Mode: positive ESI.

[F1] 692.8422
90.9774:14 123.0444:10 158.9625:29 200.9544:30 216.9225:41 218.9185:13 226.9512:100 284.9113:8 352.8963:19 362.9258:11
Reads as inorganic or metal-containing ion. Confidence 0.80. Retention time: 781 s.

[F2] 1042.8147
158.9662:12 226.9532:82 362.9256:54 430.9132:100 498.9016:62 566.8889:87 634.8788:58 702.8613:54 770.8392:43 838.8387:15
Probably not a sample metabolite as such: salt cluster ion, C15H11O26F6Na14+. A better scan would help confirm this. Confidence 0.91. Retention time: 790 s.

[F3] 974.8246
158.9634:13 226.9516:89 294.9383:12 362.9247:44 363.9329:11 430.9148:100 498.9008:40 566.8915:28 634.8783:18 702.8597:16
Probably not a sample metabolite as such: salt cluster ion, C14H14O28Na15+. Confidence 0.65. Retention time: 788 s.

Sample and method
Species: Homo sapiens
Mass spectrometer: maXis
Sample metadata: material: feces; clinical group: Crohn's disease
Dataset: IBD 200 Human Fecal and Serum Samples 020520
Keywords: human, fecal, IBD
MassIVE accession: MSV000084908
